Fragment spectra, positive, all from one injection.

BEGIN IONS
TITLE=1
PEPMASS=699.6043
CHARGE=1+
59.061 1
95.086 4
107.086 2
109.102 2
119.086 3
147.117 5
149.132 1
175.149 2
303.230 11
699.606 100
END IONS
[M+Na]+ of C47H80O2; probably SE 29:1/18:2, CCCCCC=CCC=CCCCCCCCC(=O)OC1CCC2(C)C(=CCC3C2CCC2(C)C(C(C)CCC(CC)C(C)C)CCC32)C1 or a near isomer. Likely class: Steroids and steroid derivatives. Estimated probability 0.83. tR 805 s.
Peak assignments: 95.086 C7H11+; 107.086 C8H11+; 109.102 C8H13+; 119.086 C9H11+; 147.117 C11H15+; 149.132 C11H17+; 175.149 C13H19+; 303.230 C18H32NaO2+; 699.606 C47H80NaO2+ (precursor)
Structure candidates for C47H80O2 [M+Na]+, most likely first: SE 29:1/18:2, CCCCCC=CCC=CCCCCCCCC(=O)OC1CCC2(C)C(=CCC3C2CCC2(C)C(C(C)CCC(CC)C(C)C)CCC32)C1 (39%); CCCCCC1CC1CC1CC1CCCCCCCC(=O)OC1CCC2(C)C(=CCC3C2CCC2(C)C(C(C)CCCC(C)C)CCC32)C1 (3%); other (58%)

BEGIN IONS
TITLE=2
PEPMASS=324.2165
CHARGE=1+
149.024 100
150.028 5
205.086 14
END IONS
Tentatively 2-O-(3-methylbutyl) 1-O-pentyl benzene-1,2-dicarboxylate, CCCCCOC(=O)c1ccccc1C(=O)OCCC(C)C or a related isomer (C18H26O4, [M+NH4]+). Estimated probability 0.51. tR 806 s.
Peak assignments: 149.024 C8H5O3+

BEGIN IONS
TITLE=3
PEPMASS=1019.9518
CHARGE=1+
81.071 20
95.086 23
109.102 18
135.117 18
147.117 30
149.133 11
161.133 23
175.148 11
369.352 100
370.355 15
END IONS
Small ions: 161.133 C12H17+, 149.133 C11H17+, 147.117 C11H15+, 135.117 C10H15+, 109.102 C8H13+, 95.086 C7H11+, 81.071 C6H9+. tR 807 s.

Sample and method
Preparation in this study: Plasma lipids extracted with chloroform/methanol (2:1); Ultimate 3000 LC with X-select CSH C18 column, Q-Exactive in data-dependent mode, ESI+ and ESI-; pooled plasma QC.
Run type: pooled QC
Study: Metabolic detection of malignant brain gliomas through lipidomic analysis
Keywords: Malignant brain gliomas, Lipidomics
